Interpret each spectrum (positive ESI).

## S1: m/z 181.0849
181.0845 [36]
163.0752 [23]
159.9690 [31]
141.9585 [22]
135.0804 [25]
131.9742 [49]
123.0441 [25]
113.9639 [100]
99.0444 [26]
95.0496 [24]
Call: Ion formula probably C10H13O3+. Some main peaks are unassigned, so the spectrum may be mixed. RT 0.8 min.

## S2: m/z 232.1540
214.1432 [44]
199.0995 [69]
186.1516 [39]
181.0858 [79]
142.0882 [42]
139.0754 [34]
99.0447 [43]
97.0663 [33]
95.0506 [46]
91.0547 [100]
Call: Ion formula C11H22NO4+; adduct and structure open. A better scan would help confirm this. Some main peaks are unassigned, so the spectrum may be mixed. RT 0.8 min.

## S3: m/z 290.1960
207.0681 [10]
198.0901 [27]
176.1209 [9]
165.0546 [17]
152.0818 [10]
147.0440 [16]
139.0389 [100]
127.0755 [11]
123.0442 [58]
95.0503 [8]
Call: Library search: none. No confident formula. Fragments with one fitting formula: 152.0818 C7H10N3O+, 127.0755 C7H11O2+. RT 0.8 min.

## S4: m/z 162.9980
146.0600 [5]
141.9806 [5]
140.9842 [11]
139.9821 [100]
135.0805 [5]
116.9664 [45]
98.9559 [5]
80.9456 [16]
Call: Likely inorganic or metal-containing ion. Estimated probability 0.80. RT 0.8 min.

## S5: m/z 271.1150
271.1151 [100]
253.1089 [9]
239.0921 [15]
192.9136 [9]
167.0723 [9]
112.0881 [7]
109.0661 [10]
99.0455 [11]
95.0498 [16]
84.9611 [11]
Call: Likely inorganic or metal-containing ion. A better scan would help confirm this. Estimated probability 0.78. RT 0.8 min.

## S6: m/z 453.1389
292.0892 [5]
291.0856 [29] (C15H15O6+)
207.0647 [5] (C11H11O4+)
165.0545 [22] (C9H9O3+)
147.0440 [11] (C9H7O2+)
140.0423 [8]
139.0389 [100] (C7H7O3+)
123.0442 [44] (C7H7O2+)
Call: [M+H]+ of C21H24O11; a weak lead is Catechin 7-O-glucopyranoside, OCC1OC(Oc2cc(O)c3c(c2)OC(c2ccc(O)c(O)c2)C(O)C3)C(O)C(O)C1O or something close to it. Likely class: Flavonoids. Estimated probability 0.50. RT 0.8 min.
Possible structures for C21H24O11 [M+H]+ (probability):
- 50% Catechin 7-O-glucopyranoside, OCC1OC(Oc2cc(O)c3c(c2)OC(c2ccc(O)c(O)c2)C(O)C3)C(O)C(O)C1O
- 17% Catechin-5-O-glucoside, OCC1OC(Oc2cc(O)cc3c2CC(O)C(c2ccc(O)c(O)c2)O3)C(O)C(O)C1O
- 7% Catechin 4'-O-glucopyranoside, OCC1OC(Oc2ccc(C3Oc4cc(O)cc(O)c4CC3O)cc2O)C(O)C(O)C1O
- 5% Catechin 3'-glucoside, OCC1OC(Oc2cc(C3Oc4cc(O)cc(O)c4CC3O)ccc2O)C(O)C(O)C1O
- 21% none of these

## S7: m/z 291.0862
291.0904 [10]
267.9946 [11]
207.0650 [10] (C11H11O4+ loss of C4H4O2)
205.9898 [9]
198.0873 [9]
165.0546 [16] (C9H9O3+)
147.0439 [19] (C9H7O2+)
140.0423 [9]
139.0389 [100] (C7H7O3+)
123.0442 [57] (C7H7O2+)
Call: Tentatively epicatechin, Oc1cc(O)c2c(c1)OC(c1ccc(O)c(O)c1)C(O)C2 (C15H14O6, [M+H]+). Estimated probability 0.65. RT 0.9 min.
Possible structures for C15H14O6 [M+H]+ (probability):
- 65% epicatechin, Oc1cc(O)c2c(c1)OC(c1ccc(O)c(O)c1)C(O)C2
- 3% Oc1cc(O)c(CC2OC2c2ccc(O)c(O)c2)c(O)c1
- 32% none of these

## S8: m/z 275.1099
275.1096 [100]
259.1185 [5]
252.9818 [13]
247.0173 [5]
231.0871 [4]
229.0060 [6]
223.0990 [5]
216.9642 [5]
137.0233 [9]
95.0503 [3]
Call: Ion formula probably C10H20NaO7+. A better scan would help confirm this. RT 0.9 min.

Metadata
Source given for the study: drinking fountain
Acquired on: Q Exactive
Preparation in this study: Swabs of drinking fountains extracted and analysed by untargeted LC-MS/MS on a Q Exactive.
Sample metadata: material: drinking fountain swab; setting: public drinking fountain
Dataset: Wide MS Course Human Habitat Group 5
Accession: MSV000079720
